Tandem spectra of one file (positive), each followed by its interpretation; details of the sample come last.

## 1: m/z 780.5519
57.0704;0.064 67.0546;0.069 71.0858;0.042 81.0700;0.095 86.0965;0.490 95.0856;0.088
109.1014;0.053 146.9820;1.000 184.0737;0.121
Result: Ion C42H80NNaO8P+, likely [M+Na]+ of C42H80NO8P; structure open. Likely class: Glycerophospholipids. Confidence 0.88. Elutes at 414 s.
Fragment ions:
- 146.9820 = C2H5NaO4P+
- 109.1014 = C8H13+
- 95.0856 = C7H11+
- 86.0965 = C5H12N+
- 81.0700 = C6H9+
- 71.0858 = C5H11+
- 67.0546 = C5H7+
- 57.0704 = C4H9+

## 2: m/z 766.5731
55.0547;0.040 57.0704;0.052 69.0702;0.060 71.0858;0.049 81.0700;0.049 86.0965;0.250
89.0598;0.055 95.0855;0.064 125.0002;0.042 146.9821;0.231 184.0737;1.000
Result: Ion formula probably C44H81NO7P+. Confidence 0.79. Elutes at 418 s.
Fragment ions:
- 184.0737 = C5H15NO4P+
- 125.0002 = C2H6O4P+
- 95.0855 = C7H11+
- 86.0965 = C5H12N+
- 81.0700 = C6H9+
- 71.0858 = C5H11+
- 69.0702 = C5H9+
- 57.0704 = C4H9+
- 55.0547 = C4H7+

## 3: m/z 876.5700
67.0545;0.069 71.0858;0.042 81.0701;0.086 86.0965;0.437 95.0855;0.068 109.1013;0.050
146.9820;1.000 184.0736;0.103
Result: Low-mass fragments fit 109.1013 C8H13+, 95.0855 C7H11+, 86.0965 C5H12N+, 81.0701 C6H9+, 67.0545 C5H7+. No confident formula. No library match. Elutes at 417 s.

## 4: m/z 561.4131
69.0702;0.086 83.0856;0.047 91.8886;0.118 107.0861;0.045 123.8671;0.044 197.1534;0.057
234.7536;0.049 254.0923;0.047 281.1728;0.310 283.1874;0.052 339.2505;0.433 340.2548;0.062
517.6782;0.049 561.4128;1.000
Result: Ion formula probably C32H58NaO6+. A better scan would help confirm this. Confidence 0.74. Elutes at 413 s.
Fragment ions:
- 561.4128 = C32H58NaO6+ (precursor)
- 339.2505 = C18H36NaO4+
- 283.1874 = C14H28NaO4+
- 281.1728 = C14H26NaO4+
- 197.1534 = C12H21O2+
- 107.0861 = C8H11+
- 83.0856 = C6H11+
- 69.0702 = C5H9+

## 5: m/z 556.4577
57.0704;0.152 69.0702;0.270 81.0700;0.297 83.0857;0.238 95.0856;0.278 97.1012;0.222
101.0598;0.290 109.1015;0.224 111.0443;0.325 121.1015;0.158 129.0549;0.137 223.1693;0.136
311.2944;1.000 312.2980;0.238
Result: Ion formula probably C32H62NO6+. Confidence 0.70. Elutes at 413 s.
Fragment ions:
- 311.2944 = C20H39O2+
- 223.1693 = C14H23O2+
- 129.0549 = C6H9O3+
- 121.1015 = C9H13+
- 111.0443 = C6H7O2+
- 109.1015 = C8H13+
- 101.0598 = C5H9O2+
- 97.1012 = C7H13+
- 95.0856 = C7H11+
- 83.0857 = C6H11+
- 81.0700 = C6H9+
- 69.0702 = C5H9+
- 57.0704 = C4H9+

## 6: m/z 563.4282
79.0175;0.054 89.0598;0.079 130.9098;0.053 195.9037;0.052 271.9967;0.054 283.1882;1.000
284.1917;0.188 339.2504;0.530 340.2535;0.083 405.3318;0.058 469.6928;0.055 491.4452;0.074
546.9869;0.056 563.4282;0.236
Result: Ion C32H60NaO6+, likely [M+Na]+ of C32H60O6; structure open. Another ion of the same compound would help confirm this. Confidence 0.86. Elutes at 424 s.
Fragment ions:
- 563.4282 = C32H60NaO6+ (precursor)
- 339.2504 = C18H36NaO4+
- 283.1882 = C14H28NaO4+
- 79.0175 = C5H3O+

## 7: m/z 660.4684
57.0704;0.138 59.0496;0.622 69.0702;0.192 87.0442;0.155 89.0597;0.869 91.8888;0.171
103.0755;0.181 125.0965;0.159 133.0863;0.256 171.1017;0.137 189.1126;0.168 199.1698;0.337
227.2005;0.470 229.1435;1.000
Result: Tentative formulas, best first: C35H66NO10+, score 0.75. If C35H66NO10+: peaks explained: 229.1435 C12H21O4+, 227.2005 C14H27O2+, 199.1698 C12H23O2+, 189.1126 C9H17O4+, 171.1017 C9H15O3+, 125.0965 C8H13O+, 103.0755 C5H11O2+, 87.0442 C4H7O2+, 69.0702 C5H9+, 59.0496 C3H7O+, 57.0704 C4H9+. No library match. Elutes at 422 s.

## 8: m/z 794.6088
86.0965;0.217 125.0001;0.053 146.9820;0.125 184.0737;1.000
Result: Ion C46H85NO7P+, likely [M+H]+ of C46H84NO7P; structure open. A better scan would help confirm this. Confidence 0.76. Elutes at 412 s.
Fragment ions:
- 184.0737 = C5H15NO4P+
- 125.0001 = C2H6O4P+
- 86.0965 = C5H12N+

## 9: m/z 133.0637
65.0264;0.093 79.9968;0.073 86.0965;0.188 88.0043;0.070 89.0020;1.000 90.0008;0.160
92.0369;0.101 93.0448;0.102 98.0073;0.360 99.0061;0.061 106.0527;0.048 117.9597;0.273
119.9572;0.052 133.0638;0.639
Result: Low-mass fragments fit 93.0448 C5H5N2+, 86.0965 C5H12N+. Possible markers: 86.0965 (leucine or isoleucine immonium). No confident formula. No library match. Elutes at 428 s.

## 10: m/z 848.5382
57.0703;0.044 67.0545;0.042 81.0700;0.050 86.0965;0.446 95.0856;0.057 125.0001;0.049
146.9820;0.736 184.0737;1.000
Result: Low-mass fragments fit 95.0856 C7H11+, 86.0965 C5H12N+, 81.0700 C6H9+. No confident formula. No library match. Elutes at 417 s.

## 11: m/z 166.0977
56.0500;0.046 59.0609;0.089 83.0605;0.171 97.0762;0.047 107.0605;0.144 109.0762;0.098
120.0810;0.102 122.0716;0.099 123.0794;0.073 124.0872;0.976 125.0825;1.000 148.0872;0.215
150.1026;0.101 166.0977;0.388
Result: Ion C8H12N3O+, likely [M+H]+ of C8H11N3O; structure open. Confidence 0.87. Elutes at 427 s.
Fragment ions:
- 166.0977 = C8H12N3O+ (precursor)
- 148.0872 = C8H10N3+ loss of H2O
- 124.0872 = C6H10N3+ loss of C2H2O
- 122.0716 = C6H8N3+ loss of C2H4O
- 109.0762 = C6H9N2+ loss of C2H3NO
- 107.0605 = C6H7N2+ loss of C2H5NO
- 97.0762 = C5H9N2+ loss of C3H3NO
- 83.0605 = C4H7N2+ loss of C4H5NO
- 59.0609 = C2H7N2+ loss of C6H5NO
- 56.0500 = C3H6N+ loss of C5H6N2O
Chance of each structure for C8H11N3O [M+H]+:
- N-(2,5-dimethylpyrimidin-4-yl)acetamide, CC(=O)Nc1nc(C)ncc1C (in silico): 0.09
- CC(=O)Nc1cnc(C)nc1C (in silico): 0.04
- CC(=O)Nc1nc(C)cnc1C (in silico): 0.04
- not listed: 0.83

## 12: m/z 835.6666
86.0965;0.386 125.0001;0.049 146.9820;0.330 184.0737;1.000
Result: Ion formula probably C47H93N2NaO6P+. Confidence 0.60. Elutes at 415 s.
Fragment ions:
- 146.9820 = C2H5NaO4P+
- 86.0965 = C5H12N+

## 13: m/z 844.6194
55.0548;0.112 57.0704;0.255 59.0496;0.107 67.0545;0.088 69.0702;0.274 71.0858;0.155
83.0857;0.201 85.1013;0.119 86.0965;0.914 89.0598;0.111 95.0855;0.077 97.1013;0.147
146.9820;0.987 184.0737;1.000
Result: Ion formula probably C48H88NNaO7P+. Another ion of the same compound would help confirm this. Confidence 0.63. Elutes at 418 s.
Fragment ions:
- 146.9820 = C2H5NaO4P+
- 97.1013 = C7H13+
- 95.0855 = C7H11+
- 86.0965 = C5H12N+
- 85.1013 = C6H13+
- 83.0857 = C6H11+
- 71.0858 = C5H11+
- 69.0702 = C5H9+
- 67.0545 = C5H7+
- 59.0496 = C3H7O+
- 57.0704 = C4H9+
- 55.0548 = C4H7+

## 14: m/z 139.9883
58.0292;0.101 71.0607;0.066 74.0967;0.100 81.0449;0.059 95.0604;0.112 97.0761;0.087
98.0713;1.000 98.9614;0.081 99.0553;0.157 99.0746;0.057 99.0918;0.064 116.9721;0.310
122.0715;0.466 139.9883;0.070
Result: No confident formula. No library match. Elutes at 430 s.

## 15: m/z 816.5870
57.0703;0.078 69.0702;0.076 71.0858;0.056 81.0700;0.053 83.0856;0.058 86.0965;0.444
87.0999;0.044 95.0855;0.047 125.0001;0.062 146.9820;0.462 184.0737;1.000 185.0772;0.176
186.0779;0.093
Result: Ion formula probably C46H84NNaO7P+. Confidence 0.57. Elutes at 417 s.
Fragment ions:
- 146.9820 = C2H5NaO4P+
- 95.0855 = C7H11+
- 86.0965 = C5H12N+
- 83.0856 = C6H11+
- 81.0700 = C6H9+
- 71.0858 = C5H11+
- 69.0702 = C5H9+
- 57.0703 = C4H9+

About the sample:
Organism: Homo sapiens
Mass spectrometer: Q Exactive
Study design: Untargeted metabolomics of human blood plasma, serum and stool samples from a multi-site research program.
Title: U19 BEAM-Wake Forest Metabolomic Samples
